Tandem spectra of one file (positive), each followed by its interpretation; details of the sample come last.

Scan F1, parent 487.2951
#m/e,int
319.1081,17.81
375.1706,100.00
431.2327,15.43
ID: Tentatively CC(C)(C)c1cc2c(c(C(C)(C)C)c1)OP(=O)(O)Oc1c(cc(C(C)(C)C)cc1C(C)(C)C)C2 (C29H43O4P, [M+H]+). Class: Organic phosphoric acids and derivatives. Confidence 0.54. Elutes at 5.1 min.
Peak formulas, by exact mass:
319.1081 C17H20O4P+
375.1706 C21H28O4P+
431.2327 C25H36O4P+
Candidates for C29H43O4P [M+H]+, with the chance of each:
CC(C)(C)c1cc2c(c(C(C)(C)C)c1)OP(=O)(O)Oc1c(cc(C(C)(C)C)cc1C(C)(C)C)C2 (54%)
CC(C)(C)c1ccc2c(C(C)(C)C)c1Cc1c(C(C)(C)C)ccc(c1C(C)(C)C)OP(=O)(O)O2 (4%)
COP1(=O)Oc2c(cc(C(C)(C)C)cc2C(C)(C)C)-c2cc(C(C)(C)C)cc(C(C)(C)C)c2O1 (4%)
CC(C)(C)c1cc2c(c(C(C)(C)C)c1)Cc1c(cc(C(C)(C)C)cc1C(C)(C)C)OP(=O)(O)O2 (4%)
none of these (34%)

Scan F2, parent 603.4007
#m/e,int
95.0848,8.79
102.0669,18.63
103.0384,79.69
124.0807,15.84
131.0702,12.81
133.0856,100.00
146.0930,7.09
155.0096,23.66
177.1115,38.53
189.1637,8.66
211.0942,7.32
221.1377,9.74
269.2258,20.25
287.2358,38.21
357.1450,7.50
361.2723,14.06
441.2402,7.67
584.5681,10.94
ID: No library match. No formula scored well. Small ions: 133.0856 C6H13O3+, 131.0702 C6H11O3+, 103.0384 C4H7O3+, 95.0848 C7H11+. Often a marker: 133.0856 (polyethylene glycol unit); isomers are possible. Elutes at 5.1 min.

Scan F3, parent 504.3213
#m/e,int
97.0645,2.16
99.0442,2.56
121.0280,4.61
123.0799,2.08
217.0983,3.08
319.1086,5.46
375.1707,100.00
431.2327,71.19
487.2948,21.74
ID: Best ion formula, uncertain: C29H47NO4P+. Confidence 0.59. Elutes at 5.1 min.
Peak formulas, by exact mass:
319.1086 C17H20O4P+
375.1707 C21H28O4P+
431.2327 C25H36O4P+
487.2948 C29H44O4P+
Candidates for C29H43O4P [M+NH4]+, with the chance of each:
CC(C)(C)c1cc2c(c(C(C)(C)C)c1)OP(=O)(O)Oc1c(cc(C(C)(C)C)cc1C(C)(C)C)C2 (47%)
none of these (53%)

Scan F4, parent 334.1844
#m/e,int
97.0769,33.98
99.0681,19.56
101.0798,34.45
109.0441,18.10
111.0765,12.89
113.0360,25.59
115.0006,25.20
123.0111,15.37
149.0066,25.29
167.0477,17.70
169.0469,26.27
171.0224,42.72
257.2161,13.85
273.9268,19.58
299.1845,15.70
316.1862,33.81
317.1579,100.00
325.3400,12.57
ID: Composition C15H28NO7+; not identified further. This scan alone may not settle the call. Elutes at 5.4 min.

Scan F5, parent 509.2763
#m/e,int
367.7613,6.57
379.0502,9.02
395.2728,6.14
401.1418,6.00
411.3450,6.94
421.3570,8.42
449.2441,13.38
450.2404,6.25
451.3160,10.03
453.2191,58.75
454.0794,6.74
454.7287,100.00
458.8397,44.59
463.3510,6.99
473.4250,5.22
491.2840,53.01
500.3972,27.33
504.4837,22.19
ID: Composition C29H43NaO4P+; not identified further. This ion alone may not settle the call. Elutes at 5.8 min.

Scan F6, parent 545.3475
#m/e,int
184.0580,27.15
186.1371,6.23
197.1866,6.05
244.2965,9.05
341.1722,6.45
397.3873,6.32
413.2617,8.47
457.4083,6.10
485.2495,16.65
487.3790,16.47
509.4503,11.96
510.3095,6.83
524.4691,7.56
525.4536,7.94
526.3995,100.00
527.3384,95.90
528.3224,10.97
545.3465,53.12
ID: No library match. No formula scored well. Precursor loses NH3 to 528.3224, H2O to 527.3384. Elutes at 5.9 min.

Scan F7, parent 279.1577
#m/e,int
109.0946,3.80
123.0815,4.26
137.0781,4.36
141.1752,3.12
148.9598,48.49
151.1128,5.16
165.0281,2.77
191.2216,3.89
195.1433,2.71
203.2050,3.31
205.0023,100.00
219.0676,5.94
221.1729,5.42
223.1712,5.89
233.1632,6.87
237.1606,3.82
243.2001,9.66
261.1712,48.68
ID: Composition C16H23O4+; not identified further. This scan alone may not settle the call. Some main peaks are unassigned, so the spectrum may be mixed. Elutes at 5.9 min.

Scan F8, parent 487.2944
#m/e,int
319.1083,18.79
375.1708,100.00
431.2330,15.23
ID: Tentatively CC(C)(C)c1cc2c(c(C(C)(C)C)c1)OP(=O)(O)Oc1c(cc(C(C)(C)C)cc1C(C)(C)C)C2 (C29H43O4P, [M+H]+). Class: Organic phosphoric acids and derivatives. Confidence 0.54. Elutes at 5.9 min.
Peak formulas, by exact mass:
319.1083 C17H20O4P+
375.1708 C21H28O4P+
431.2330 C25H36O4P+
Candidates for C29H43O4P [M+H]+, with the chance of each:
CC(C)(C)c1cc2c(c(C(C)(C)C)c1)OP(=O)(O)Oc1c(cc(C(C)(C)C)cc1C(C)(C)C)C2 (54%)
CC(C)(C)c1ccc2c(C(C)(C)C)c1Cc1c(C(C)(C)C)ccc(c1C(C)(C)C)OP(=O)(O)O2 (4%)
COP1(=O)Oc2c(cc(C(C)(C)C)cc2C(C)(C)C)-c2cc(C(C)(C)C)cc(C(C)(C)C)c2O1 (4%)
CC(C)(C)c1cc2c(c(C(C)(C)C)c1)Cc1c(cc(C(C)(C)C)cc1C(C)(C)C)OP(=O)(O)O2 (4%)
none of these (34%)

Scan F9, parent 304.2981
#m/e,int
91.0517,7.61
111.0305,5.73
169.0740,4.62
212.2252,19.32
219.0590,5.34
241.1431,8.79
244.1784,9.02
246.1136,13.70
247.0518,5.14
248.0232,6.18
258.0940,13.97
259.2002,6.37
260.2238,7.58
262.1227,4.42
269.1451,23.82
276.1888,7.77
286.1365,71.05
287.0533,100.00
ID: Best ion formula, uncertain: C21H38N+. This scan alone may not settle the call. Some main peaks are unassigned, so the spectrum may be mixed. Elutes at 6.2 min.

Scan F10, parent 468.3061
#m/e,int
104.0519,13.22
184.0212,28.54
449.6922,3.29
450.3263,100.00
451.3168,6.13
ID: Composition C22H47NO7P+; not identified further. This scan alone may not settle the call. Some main peaks are unassigned, so the spectrum may be mixed. Elutes at 6.3 min.

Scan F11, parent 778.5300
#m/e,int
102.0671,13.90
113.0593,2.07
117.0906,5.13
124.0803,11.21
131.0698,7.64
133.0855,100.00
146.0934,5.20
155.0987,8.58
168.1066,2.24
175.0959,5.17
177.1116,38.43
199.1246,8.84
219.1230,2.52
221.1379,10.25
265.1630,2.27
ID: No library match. No formula scored well. Small ions: 133.0855 C6H13O3+, 131.0698 C6H11O3+, 117.0906 C6H13O2+. Often a marker: 133.0855 (polyethylene glycol unit); isomers are possible. Elutes at 6.3 min.

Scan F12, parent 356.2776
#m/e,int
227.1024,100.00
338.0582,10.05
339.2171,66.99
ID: Composition C20H38NO4+; not identified further. This scan alone may not settle the call. Some main peaks are unassigned, so the spectrum may be mixed. Elutes at 6.4 min.

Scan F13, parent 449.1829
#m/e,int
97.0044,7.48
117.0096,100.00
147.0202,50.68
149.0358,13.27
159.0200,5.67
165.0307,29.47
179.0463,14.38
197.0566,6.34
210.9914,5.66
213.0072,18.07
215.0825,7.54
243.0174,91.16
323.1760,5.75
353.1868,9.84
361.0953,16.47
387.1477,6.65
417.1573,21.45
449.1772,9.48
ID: Best ion formula, uncertain: C20H35O7P2+. Confidence 0.58. Elutes at 6.4 min.
Peak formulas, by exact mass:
97.0044 CH6O3P+
147.0202 C5H8O3P+
149.0358 C5H10O3P+
159.0200 C6H8O3P+
165.0307 C5H10O4P+
179.0463 C6H12O4P+
210.9914 C5H9O5P2+
213.0072 C5H11O5P2+
215.0825 C10H16O3P+
243.0174 C6H13O6P2+
323.1760 C18H28O3P+
353.1868 C19H30O4P+
361.0953 C15H23O6P2+
387.1477 C18H29O5P2+
417.1573 C19H31O6P2+

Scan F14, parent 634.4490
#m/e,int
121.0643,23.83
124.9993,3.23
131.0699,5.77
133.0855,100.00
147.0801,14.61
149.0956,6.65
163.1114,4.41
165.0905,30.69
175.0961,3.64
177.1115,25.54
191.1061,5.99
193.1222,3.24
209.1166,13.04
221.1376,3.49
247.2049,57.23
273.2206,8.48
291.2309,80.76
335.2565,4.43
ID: Tentatively Nonoxynol-9, CCCCCCCCCc1ccc(OCCOCCOCCOCCOCCOCCOCCOCCOCCO)cc1 (C33H60O10, [M+NH4]+). Class: Phenol ethers. Confidence 0.52. Elutes at 6.4 min.
Peak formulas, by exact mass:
121.0643 C8H9O+
131.0699 C6H11O3+
133.0855 C6H13O3+
147.0801 C10H11O+
149.0956 C10H13O+
163.1114 C11H15O+
165.0905 C10H13O2+
177.1115 C8H17O4+
191.1061 C12H15O2+
209.1166 C12H17O3+
247.2049 C17H27O+
273.2206 C19H29O+
291.2309 C19H31O2+
335.2565 C21H35O3+
Candidates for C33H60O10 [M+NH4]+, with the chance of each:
Nonoxynol-9, CCCCCCCCCc1ccc(OCCOCCOCCOCCOCCOCCOCCOCCOCCO)cc1 (52%)
CCC(C)CCC(CC)c1ccc(OCCOCCOCCOCCOCCOCCOCCOCCOCCO)cc1 (7%)
CCC(C)CC(C)(CC)c1ccc(OCCOCCOCCOCCOCCOCCOCCOCCOCCO)cc1 (6%)
CCCCCCC(C)(C)c1ccc(OCCOCCOCCOCCOCCOCCOCCOCCOCCO)cc1 (5%)
none of these (30%)

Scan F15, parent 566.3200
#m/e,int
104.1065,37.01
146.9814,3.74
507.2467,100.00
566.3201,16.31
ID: Probably LPC 20:4, C28H50NO7P, as [M+Na]+. Confidence 0.89. Elutes at 6.5 min.
Peak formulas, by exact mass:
104.1065 C5H14NO+
507.2467 C25H41NaO7P+
566.3201 precursor

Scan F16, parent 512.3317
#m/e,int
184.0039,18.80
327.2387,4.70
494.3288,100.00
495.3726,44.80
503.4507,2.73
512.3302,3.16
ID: Best ion formula, uncertain: C24H51NO8P+. This scan alone may not settle the call. Elutes at 6.6 min.

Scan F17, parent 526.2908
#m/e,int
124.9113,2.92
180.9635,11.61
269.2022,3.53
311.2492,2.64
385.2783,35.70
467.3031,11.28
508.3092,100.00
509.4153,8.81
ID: Best ion formula, uncertain: C27H45NO7P+. This scan alone may not settle the call. Elutes at 6.7 min.

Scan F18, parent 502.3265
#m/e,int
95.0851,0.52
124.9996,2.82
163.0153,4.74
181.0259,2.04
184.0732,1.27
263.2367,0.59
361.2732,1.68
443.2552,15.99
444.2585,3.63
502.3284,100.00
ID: Best ion formula, uncertain: C26H49NO6P+. Confidence 0.88. Elutes at 6.8 min.
Peak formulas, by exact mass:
124.9996 C2H6O4P+
163.0153 C5H8O4P+
181.0259 C5H10O5P+
184.0732 C5H15NO4P+
361.2732 C23H37O3+
443.2552 C23H40O6P+
502.3284 precursor

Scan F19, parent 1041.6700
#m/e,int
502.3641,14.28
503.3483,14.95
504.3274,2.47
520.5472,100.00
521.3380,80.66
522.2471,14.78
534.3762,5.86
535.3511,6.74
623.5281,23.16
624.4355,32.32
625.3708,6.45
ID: Best ion formula, uncertain: C52H101N2O14P2+. The selected precursor is its M+2 isotope peak. Elutes at 6.8 min.

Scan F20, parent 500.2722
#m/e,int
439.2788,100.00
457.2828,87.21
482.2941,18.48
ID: Composition C23H44NNaO7P+; not identified further. This scan alone may not settle the call. Elutes at 6.9 min.

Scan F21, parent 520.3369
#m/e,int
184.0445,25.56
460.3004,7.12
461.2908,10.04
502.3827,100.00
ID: Best ion formula, uncertain: C26H51NO7P+. Some main peaks are unassigned, so the spectrum may be mixed. Elutes at 7.0 min.

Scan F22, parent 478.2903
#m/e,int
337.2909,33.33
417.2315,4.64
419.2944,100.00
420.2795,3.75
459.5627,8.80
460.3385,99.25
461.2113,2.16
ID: Composition C23H45NO7P+; not identified further. This scan alone may not settle the call. Elutes at 7.1 min.

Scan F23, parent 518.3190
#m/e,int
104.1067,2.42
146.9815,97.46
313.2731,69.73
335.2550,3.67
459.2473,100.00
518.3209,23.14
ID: A weak lead: LPC 16:0, C24H50NO7P, [M+Na]+. Confidence 0.64. Elutes at 7.1 min.
Peak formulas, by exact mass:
146.9815 C2H5NaO4P+
313.2731 C19H37O3+
459.2473 C21H41NaO7P+
518.3209 precursor

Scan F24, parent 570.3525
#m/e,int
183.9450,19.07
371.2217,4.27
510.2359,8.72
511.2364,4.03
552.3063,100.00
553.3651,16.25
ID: Composition C30H53NO7P+; not identified further. This scan alone may not settle the call. Some main peaks are unassigned, so the spectrum may be mixed. Elutes at 7.2 min.

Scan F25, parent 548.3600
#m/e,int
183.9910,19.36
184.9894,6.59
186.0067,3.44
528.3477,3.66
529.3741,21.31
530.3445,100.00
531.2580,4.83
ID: Best ion formula, uncertain: C28H53NO7P+. The selected precursor is its M+2 isotope peak. Elutes at 7.2 min.

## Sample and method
Instrument: LTQ Velos ETD
Run type: pooled QC
Method: LC-MS/MS lipidomics, positive mode
Study: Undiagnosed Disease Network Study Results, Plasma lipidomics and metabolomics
